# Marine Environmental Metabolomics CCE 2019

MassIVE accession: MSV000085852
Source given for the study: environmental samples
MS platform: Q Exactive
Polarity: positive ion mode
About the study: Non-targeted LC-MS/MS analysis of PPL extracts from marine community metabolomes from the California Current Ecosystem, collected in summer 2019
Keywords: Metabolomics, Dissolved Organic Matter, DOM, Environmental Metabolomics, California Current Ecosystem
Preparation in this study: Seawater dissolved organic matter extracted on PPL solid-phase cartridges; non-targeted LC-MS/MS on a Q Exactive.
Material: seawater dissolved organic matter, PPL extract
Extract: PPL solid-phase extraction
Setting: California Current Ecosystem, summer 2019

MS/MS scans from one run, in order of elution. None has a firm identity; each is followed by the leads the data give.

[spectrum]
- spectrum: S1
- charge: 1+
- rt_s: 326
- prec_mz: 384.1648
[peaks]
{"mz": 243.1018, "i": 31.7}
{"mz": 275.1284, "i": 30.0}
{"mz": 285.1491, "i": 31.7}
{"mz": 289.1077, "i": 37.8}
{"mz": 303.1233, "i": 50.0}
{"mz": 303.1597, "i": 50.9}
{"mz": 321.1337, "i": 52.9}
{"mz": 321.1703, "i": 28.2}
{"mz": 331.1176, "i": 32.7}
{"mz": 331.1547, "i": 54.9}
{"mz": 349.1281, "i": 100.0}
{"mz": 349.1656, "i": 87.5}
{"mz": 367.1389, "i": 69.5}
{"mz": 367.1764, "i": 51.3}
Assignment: Ion C18H26NO8+, likely [M+NH4]+ of C18H22O8; structure open. Estimated probability 0.97.
Assigned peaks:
  243.1018 = C15H15O3+
  275.1284 = C16H19O4+
  289.1077 = C16H17O5+
  303.1233 = C17H19O5+
  321.1337 = C17H21O6+
  331.1176 = C18H19O6+
  367.1389 = C18H23O8+

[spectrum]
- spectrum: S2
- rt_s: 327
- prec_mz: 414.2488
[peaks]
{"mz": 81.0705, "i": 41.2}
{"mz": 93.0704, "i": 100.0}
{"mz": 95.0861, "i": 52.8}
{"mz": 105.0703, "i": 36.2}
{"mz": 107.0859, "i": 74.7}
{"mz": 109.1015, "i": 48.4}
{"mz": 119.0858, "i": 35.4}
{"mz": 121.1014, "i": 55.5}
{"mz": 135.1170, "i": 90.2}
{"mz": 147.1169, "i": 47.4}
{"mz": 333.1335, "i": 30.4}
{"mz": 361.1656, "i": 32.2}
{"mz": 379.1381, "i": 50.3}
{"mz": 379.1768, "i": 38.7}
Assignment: Ion C21H36NO7+, likely [M+NH4]+ of C21H32O7; structure open. Estimated probability 0.85.
Assigned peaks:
  81.0705 = C6H9+
  93.0704 = C7H9+
  95.0861 = C7H11+
  105.0703 = C8H9+
  107.0859 = C8H11+
  109.1015 = C8H13+
  119.0858 = C9H11+
  135.1170 = C10H15+
  147.1169 = C11H15+

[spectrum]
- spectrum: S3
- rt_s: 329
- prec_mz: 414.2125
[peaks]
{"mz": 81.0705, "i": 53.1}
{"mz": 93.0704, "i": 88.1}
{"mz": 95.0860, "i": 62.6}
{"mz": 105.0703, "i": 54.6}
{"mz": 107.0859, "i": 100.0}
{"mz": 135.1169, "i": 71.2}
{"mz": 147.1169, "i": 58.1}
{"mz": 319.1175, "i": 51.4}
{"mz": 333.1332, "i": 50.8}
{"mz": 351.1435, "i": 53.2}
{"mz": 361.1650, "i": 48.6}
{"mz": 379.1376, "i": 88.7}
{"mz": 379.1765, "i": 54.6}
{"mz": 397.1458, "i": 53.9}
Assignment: Ion C20H32NO8+, likely [M+NH4]+ of C20H28O8; structure open. This scan alone may not settle the call. Estimated probability 0.92.
Assigned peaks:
  81.0705 = C6H9+
  93.0704 = C7H9+
  95.0860 = C7H11+
  105.0703 = C8H9+
  107.0859 = C8H11+
  135.1169 = C10H15+
  147.1169 = C11H15+
  361.1650 = C20H25O6+
  379.1765 = C20H27O7+

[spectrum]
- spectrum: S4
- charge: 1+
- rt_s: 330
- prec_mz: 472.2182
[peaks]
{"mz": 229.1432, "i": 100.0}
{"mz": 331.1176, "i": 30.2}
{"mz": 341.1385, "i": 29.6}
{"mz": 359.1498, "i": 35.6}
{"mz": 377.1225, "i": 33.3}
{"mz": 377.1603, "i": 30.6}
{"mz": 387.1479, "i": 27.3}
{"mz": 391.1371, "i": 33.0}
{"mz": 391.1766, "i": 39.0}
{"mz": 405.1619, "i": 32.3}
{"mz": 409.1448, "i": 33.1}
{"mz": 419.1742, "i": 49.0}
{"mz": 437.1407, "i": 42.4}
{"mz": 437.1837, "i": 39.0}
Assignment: Ion C22H34NO10+, likely [M+NH4]+ of C22H30O10; structure open.

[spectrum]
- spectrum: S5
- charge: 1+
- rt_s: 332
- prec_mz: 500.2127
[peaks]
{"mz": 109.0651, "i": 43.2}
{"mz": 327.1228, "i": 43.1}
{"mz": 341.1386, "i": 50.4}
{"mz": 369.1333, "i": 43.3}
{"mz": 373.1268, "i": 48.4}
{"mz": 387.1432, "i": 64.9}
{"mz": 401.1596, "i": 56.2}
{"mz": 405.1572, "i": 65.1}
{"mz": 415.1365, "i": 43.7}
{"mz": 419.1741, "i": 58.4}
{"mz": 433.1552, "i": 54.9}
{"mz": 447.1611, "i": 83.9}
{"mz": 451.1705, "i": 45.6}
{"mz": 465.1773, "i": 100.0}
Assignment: Best ion formula, uncertain: C23H34NO11+.

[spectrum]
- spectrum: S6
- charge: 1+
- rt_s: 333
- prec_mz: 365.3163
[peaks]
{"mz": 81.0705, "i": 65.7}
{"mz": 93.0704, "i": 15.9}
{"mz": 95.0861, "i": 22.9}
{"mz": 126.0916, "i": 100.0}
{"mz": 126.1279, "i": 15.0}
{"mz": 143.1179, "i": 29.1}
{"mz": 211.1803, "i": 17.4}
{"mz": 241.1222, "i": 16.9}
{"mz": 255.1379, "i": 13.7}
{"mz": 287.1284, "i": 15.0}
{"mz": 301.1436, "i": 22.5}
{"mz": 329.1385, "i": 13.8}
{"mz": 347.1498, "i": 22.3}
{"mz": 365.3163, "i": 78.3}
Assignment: Fragments with one fitting formula: 143.1179 C7H15N2O+, 126.1279 C8H16N+, 126.0916 C7H12NO+, 95.0861 C7H11+, 93.0704 C7H9+, 81.0705 C6H9+. Tentative formulas, best first: C22H41N2O2+, score 0.46.

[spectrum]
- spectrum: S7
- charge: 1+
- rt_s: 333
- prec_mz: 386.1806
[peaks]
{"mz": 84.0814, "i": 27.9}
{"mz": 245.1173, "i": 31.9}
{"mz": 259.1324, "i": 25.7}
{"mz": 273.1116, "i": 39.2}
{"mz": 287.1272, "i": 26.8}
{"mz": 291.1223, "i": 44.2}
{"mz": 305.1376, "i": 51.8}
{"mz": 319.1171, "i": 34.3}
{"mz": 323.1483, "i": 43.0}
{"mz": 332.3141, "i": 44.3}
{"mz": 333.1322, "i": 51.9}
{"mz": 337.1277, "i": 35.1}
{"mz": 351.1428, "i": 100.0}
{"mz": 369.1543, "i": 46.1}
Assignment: The ion is C18H28NO8+.

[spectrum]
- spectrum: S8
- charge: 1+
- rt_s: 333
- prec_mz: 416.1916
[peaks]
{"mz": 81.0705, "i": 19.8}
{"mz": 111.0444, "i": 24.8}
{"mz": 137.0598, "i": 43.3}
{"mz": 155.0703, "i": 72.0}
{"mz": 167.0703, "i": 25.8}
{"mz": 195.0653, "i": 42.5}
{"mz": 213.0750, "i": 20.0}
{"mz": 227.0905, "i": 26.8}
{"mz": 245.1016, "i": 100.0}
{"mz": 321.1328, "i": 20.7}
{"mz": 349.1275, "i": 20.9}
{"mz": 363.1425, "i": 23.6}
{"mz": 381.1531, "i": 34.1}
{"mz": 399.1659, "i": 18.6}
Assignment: Ion C19H30NO9+, likely [M+NH4]+ of C19H26O9; structure open.

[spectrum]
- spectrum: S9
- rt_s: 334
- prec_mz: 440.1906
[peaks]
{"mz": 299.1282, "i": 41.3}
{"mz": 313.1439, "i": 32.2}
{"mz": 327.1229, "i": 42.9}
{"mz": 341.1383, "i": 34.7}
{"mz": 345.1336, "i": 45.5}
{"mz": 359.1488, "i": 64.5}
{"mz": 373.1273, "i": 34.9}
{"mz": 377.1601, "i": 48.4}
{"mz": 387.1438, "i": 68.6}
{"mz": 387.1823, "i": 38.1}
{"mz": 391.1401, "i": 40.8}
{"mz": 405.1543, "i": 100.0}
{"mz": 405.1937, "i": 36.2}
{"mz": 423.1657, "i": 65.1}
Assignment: Ion C21H30NO9+, likely [M+NH4]+ of C21H26O9; structure open. Estimated probability 0.96.
Assigned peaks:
  299.1282 = C18H19O4+
  313.1439 = C19H21O4+
  327.1229 = C19H19O5+
  345.1336 = C19H21O6+
  377.1601 = C20H25O7+
  391.1401 = C20H23O8+
  423.1657 = C21H27O9+

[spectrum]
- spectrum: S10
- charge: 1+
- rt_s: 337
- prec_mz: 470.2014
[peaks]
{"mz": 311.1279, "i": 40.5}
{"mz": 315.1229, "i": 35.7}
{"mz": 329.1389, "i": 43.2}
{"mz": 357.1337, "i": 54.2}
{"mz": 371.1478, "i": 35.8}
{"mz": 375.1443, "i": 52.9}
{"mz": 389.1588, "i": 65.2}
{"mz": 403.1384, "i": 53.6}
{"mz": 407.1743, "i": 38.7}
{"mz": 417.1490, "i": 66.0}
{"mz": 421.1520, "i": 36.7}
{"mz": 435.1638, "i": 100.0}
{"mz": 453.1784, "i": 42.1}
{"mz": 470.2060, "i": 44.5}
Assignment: Ion C22H32NO10+, likely [M+NH4]+ of C22H28O10; structure open. Estimated probability 0.94.
Assigned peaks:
  311.1279 = C19H19O4+
  329.1389 = C19H21O5+
  357.1337 = C20H21O6+
  375.1443 = C20H23O7+
  470.2060 = C22H32NO10+ precursor

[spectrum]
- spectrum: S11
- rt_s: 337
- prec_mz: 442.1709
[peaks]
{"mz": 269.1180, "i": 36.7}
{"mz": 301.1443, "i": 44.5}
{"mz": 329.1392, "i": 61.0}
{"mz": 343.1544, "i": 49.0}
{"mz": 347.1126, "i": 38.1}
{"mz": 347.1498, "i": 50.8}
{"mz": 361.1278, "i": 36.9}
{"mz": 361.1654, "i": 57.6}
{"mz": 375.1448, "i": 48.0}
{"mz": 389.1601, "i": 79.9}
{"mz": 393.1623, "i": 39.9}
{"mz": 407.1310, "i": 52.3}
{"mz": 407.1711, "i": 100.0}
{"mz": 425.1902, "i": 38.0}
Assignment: Ion C20H28NO10+, likely [M+NH4]+ of C20H24O10; structure open. Estimated probability 0.97.
Assigned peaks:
  269.1180 = C17H17O3+
  301.1443 = C18H21O4+
  329.1392 = C19H21O5+
  347.1126 = C18H19O7+
  347.1498 = C19H23O6+

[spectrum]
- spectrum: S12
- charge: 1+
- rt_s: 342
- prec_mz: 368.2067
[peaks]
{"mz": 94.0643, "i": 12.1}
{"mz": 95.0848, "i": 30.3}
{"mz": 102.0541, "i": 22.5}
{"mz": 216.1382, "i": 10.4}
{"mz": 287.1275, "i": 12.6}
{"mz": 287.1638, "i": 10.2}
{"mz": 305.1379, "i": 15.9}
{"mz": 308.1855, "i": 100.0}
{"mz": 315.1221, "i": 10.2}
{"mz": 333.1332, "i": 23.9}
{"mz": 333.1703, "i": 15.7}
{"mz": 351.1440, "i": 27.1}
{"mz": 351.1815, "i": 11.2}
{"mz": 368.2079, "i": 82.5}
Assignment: Ion C19H30NO6+, likely [M+H]+ of C19H29NO6; structure open.

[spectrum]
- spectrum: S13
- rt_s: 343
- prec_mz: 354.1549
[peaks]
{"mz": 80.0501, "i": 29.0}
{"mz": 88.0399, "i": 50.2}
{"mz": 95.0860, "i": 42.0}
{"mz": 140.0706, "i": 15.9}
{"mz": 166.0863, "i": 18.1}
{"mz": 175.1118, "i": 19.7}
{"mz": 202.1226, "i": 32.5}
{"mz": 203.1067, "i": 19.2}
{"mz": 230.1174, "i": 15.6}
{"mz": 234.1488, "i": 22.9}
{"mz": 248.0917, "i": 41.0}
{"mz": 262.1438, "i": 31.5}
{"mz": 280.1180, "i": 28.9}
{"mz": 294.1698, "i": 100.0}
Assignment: The ion is C17H24NO7+. Estimated probability 0.97.
Assigned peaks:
  80.0501 = C5H6N+
  88.0399 = C3H6NO2+
  95.0860 = C7H11+
  140.0706 = C7H10NO2+
  166.0863 = C9H12NO2+
  175.1118 = C12H15O+
  202.1226 = C13H16NO+
  203.1067 = C13H15O2+
  230.1174 = C14H16NO2+
  234.1488 = C14H20NO2+
  248.0917 = C13H14NO4+
  262.1438 = C15H20NO3+
  280.1180 = C14H18NO5+

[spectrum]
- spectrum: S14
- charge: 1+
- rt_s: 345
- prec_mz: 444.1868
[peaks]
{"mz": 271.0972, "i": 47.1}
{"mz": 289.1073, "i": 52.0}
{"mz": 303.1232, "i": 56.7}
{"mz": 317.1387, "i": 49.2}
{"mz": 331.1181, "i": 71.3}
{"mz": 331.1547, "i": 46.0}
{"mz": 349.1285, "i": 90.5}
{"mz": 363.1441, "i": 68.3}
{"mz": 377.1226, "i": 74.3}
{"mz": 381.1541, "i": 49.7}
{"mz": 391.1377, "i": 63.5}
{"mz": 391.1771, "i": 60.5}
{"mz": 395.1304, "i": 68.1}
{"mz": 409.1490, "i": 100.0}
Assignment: Ion C20H30NO10+, likely [M+NH4]+ of C20H26O10; structure open. Estimated probability 0.96.
Assigned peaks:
  303.1232 = C17H19O5+
  317.1387 = C18H21O5+
  331.1181 = C18H19O6+
  331.1547 = C19H23O5+
  349.1285 = C18H21O7+
  363.1441 = C19H23O7+

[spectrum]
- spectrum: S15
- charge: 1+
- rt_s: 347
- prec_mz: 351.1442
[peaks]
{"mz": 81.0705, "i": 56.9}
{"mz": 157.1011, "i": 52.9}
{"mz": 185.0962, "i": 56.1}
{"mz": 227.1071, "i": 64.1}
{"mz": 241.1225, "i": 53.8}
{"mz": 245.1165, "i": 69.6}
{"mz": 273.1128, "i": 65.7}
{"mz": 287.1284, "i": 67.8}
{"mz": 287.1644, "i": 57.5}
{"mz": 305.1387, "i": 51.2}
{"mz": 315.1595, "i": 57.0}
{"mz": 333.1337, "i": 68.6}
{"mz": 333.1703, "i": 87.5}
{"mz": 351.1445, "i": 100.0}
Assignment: Ion C18H23O7+, likely [M+H]+ of C18H22O7; structure open. Estimated probability 0.88.
Assigned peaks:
  81.0705 = C6H9+
  157.1011 = C12H13+
  185.0962 = C13H13O+
  227.1071 = C15H15O2+
  241.1225 = C16H17O2+
  273.1128 = C16H17O4+
  287.1284 = C17H19O4+
  305.1387 = C17H21O5+
  333.1337 = C18H21O6+
  351.1445 = C18H23O7+ precursor

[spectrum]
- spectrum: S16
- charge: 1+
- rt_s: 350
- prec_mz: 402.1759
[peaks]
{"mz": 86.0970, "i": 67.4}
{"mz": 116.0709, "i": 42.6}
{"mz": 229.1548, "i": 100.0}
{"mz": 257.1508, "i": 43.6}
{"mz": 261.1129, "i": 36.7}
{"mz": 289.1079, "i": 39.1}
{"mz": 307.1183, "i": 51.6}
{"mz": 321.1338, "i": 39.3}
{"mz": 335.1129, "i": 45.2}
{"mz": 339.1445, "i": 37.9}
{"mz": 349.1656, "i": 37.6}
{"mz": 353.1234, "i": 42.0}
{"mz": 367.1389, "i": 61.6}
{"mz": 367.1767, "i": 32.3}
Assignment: The ion is C18H28NO9+. Estimated probability 0.99.
Assigned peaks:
  261.1129 = C15H17O4+
  289.1079 = C16H17O5+
  307.1183 = C16H19O6+
  321.1338 = C17H21O6+
  335.1129 = C17H19O7+
  339.1445 = C17H23O7+
  353.1234 = C17H21O8+
  367.1389 = C18H23O8+

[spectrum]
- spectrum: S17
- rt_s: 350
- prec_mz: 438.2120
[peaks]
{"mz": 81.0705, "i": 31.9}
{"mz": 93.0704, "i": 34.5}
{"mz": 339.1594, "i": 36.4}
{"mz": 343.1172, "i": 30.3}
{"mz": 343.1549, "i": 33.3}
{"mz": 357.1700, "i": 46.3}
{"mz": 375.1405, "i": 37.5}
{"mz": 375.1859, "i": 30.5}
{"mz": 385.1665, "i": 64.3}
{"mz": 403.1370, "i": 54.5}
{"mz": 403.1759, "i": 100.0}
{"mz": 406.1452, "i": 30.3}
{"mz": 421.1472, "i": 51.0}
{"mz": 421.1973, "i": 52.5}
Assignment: Ion C22H32NO8+, likely [M+NH4]+ of C22H28O8; structure open. Estimated probability 0.86.
Assigned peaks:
  81.0705 = C6H9+
  93.0704 = C7H9+
  339.1594 = C21H23O4+
  343.1549 = C20H23O5+
  357.1700 = C21H25O5+
  385.1665 = C22H25O6+
  403.1759 = C22H27O7+

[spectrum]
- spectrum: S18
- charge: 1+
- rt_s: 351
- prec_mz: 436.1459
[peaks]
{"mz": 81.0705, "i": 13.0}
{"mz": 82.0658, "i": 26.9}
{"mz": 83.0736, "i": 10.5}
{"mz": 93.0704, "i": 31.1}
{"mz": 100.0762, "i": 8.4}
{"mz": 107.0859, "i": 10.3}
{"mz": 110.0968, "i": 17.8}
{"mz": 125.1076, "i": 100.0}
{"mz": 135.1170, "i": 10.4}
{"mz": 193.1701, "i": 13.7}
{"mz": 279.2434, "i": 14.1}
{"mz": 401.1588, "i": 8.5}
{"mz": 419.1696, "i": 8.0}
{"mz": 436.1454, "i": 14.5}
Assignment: Fragments with one fitting formula: 135.1170 C10H15+, 125.1076 C7H13N2+, 110.0968 C7H12N+, 107.0859 C8H11+, 100.0762 C5H10NO+, 93.0704 C7H9+, 82.0658 C5H8N+, 81.0705 C6H9+. Tentative formulas, best first: C18H22N5O8+, score 0.28.

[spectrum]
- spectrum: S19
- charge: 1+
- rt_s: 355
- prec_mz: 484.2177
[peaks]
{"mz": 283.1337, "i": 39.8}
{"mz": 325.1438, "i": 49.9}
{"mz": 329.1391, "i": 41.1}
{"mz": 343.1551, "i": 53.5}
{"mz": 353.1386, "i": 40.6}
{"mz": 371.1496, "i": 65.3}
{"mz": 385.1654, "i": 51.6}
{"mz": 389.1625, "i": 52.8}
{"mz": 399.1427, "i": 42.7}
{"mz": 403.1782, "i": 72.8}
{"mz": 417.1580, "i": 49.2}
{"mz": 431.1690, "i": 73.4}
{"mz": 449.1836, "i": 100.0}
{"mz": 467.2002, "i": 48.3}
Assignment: Ion C23H34NO10+, likely [M+NH4]+ of C23H30O10; structure open. Estimated probability 0.94.
Assigned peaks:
  325.1438 = C20H21O4+
  343.1551 = C20H23O5+
  353.1386 = C21H21O5+
  371.1496 = C21H23O6+
  385.1654 = C22H25O6+

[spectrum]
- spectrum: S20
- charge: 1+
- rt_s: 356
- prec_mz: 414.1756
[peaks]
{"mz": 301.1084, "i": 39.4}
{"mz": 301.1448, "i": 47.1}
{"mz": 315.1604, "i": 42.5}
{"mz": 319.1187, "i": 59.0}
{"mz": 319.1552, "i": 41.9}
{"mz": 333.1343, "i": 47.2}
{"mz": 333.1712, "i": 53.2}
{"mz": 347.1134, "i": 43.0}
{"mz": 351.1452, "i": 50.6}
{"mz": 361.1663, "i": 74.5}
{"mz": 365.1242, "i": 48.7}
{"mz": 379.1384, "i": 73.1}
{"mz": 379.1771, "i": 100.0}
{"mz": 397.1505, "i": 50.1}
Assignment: Ion C19H28NO9+, likely [M+NH4]+ of C19H24O9; structure open. Estimated probability 0.99.
Assigned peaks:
  301.1084 = C17H17O5+
  301.1448 = C18H21O4+
  319.1187 = C17H19O6+
  319.1552 = C18H23O5+
  333.1343 = C18H21O6+
  347.1134 = C18H19O7+
  351.1452 = C18H23O7+
  365.1242 = C18H21O8+
  397.1505 = C19H25O9+

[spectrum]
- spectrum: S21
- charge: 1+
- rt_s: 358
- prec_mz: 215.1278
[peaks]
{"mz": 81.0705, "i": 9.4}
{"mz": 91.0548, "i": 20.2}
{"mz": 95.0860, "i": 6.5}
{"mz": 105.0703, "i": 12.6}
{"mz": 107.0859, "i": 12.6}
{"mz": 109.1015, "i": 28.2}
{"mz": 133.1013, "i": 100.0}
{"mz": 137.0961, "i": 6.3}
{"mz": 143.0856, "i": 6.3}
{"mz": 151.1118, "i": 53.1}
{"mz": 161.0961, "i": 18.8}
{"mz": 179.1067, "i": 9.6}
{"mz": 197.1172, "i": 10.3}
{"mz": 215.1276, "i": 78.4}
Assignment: Tentatively the lipid FA 11:2;O2 (C11H18O4, [M+H]+). Estimated probability 0.61.
Assigned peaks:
  81.0705 = C6H9+
  91.0548 = C7H7+
  95.0860 = C7H11+
  105.0703 = C8H9+
  107.0859 = C8H11+
  109.1015 = C8H13+
  137.0961 = C9H13O+
  143.0856 = C11H11+
  151.1118 = C10H15O+
  161.0961 = C11H13O+
  179.1067 = C11H15O2+
  197.1172 = C11H17O3+
  215.1276 = C11H19O4+ precursor

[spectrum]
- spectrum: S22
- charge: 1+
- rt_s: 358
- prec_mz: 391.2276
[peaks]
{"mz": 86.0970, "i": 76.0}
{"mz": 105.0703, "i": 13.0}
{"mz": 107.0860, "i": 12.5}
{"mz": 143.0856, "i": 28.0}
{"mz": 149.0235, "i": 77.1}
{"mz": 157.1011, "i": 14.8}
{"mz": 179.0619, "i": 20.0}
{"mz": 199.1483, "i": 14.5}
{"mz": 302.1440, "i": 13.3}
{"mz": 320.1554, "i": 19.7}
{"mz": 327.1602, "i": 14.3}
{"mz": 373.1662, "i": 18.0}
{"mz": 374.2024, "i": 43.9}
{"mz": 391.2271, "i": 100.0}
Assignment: Losses from the precursor: NH3 to 374.2024. Fragments with one fitting formula: 149.0235 C8H5O3+, 143.0856 C11H11+, 107.0860 C8H11+, 105.0703 C8H9+, 86.0970 C5H12N+. Possible markers: 149.0235 (phthalate), 86.0970 (leucine or isoleucine immonium).

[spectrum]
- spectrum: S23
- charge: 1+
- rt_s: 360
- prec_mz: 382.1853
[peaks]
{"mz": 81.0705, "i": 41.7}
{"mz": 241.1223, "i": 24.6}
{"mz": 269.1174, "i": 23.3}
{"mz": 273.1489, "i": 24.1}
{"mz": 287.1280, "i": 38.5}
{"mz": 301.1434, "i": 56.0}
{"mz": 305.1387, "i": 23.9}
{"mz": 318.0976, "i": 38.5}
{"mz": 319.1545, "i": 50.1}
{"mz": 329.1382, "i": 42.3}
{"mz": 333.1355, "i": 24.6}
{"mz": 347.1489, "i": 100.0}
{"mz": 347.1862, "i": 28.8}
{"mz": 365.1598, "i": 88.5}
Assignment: The ion is C19H28NO7+. Estimated probability 1.00.
Assigned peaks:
  81.0705 = C6H9+
  241.1223 = C16H17O2+
  269.1174 = C17H17O3+
  273.1489 = C17H21O3+
  287.1280 = C17H19O4+
  301.1434 = C18H21O4+
  305.1387 = C17H21O5+
  319.1545 = C18H23O5+
  365.1598 = C19H25O7+

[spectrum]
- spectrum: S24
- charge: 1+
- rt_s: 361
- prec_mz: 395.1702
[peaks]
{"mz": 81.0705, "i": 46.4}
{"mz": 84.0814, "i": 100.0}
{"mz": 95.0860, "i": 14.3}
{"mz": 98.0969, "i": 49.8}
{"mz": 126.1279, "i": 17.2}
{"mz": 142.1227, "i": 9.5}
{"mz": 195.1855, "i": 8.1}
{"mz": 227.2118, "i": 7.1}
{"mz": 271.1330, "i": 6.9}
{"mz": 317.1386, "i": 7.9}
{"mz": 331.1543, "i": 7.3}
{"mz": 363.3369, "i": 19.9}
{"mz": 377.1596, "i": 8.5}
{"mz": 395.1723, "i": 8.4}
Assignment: Fragments with one fitting formula: 142.1227 C8H16NO+, 126.1279 C8H16N+, 98.0969 C6H12N+, 95.0860 C7H11+, 84.0814 C5H10N+, 81.0705 C6H9+. Possible markers: 84.0814 (lysine or pipecolate immonium).

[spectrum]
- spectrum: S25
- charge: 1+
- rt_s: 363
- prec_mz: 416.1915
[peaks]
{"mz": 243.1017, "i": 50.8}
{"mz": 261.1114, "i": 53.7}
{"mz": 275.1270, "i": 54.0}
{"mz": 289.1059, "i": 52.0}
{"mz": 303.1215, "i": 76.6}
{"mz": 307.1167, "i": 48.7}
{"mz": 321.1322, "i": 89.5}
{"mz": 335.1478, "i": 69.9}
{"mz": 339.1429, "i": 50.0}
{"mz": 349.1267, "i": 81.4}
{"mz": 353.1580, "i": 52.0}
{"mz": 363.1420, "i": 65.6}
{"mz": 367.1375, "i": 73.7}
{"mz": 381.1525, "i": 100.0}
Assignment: The ion is C19H30NO9+. This scan alone may not settle the call.

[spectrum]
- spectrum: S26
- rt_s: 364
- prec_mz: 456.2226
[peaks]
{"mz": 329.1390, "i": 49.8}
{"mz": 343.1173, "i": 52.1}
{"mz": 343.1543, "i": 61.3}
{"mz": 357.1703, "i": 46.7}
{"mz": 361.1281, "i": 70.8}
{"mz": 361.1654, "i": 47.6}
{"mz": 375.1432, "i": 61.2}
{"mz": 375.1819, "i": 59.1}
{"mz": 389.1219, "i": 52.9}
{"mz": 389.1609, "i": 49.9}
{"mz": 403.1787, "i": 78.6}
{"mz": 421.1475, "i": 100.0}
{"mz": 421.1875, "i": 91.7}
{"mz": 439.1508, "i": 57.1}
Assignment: Ion C22H34NO9+, likely [M+NH4]+ of C22H30O9; structure open.

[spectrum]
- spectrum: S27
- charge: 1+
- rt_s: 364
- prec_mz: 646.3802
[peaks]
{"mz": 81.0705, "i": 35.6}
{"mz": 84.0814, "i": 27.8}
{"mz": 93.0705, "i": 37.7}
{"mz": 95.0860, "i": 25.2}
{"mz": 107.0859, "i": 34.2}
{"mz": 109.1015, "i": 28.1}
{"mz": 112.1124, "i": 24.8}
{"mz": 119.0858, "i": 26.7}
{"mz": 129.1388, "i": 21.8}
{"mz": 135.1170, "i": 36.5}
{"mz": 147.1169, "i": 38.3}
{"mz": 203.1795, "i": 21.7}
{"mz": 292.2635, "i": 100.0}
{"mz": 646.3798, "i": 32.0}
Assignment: Tentative formulas, best first: C32H56NO12+, score 0.64. Under C32H56NO12+: fragments: 292.2635 C19H34NO+, 203.1795 C15H23+, 147.1169 C11H15+, 135.1170 C10H15+, 119.0858 C9H11+, 109.1015 C8H13+, 107.0859 C8H11+, 95.0860 C7H11+, 93.0705 C7H9+, 81.0705 C6H9+.

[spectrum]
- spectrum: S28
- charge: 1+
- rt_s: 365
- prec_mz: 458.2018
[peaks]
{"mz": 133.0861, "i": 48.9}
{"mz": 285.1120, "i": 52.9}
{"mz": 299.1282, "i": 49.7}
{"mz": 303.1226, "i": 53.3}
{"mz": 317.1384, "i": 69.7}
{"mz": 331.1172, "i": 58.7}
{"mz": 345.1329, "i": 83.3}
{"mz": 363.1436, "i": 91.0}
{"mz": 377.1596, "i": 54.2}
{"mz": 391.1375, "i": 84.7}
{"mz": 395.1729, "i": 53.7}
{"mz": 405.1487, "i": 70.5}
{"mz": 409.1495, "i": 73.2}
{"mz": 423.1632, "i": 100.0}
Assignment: Ion C21H32NO10+, likely [M+NH4]+ of C21H28O10; structure open.

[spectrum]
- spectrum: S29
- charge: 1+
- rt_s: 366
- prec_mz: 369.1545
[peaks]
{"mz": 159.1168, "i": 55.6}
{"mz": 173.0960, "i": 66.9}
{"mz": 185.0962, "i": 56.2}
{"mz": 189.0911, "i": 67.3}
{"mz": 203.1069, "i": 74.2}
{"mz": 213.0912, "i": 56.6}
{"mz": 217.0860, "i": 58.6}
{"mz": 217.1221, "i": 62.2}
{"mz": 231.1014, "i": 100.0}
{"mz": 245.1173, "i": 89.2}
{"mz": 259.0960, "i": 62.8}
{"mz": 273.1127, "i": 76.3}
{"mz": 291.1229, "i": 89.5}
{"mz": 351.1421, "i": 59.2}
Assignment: Ion C18H25O8+, likely [M+H]+ of C18H24O8; structure open. Estimated probability 0.88.
Assigned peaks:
  159.1168 = C12H15+
  173.0960 = C12H13O+
  185.0962 = C13H13O+
  189.0911 = C12H13O2+
  203.1069 = C13H15O2+
  217.0860 = C13H13O3+
  217.1221 = C14H17O2+
  231.1014 = C14H15O3+
  245.1173 = C15H17O3+
  273.1127 = C16H17O4+
  291.1229 = C16H19O5+
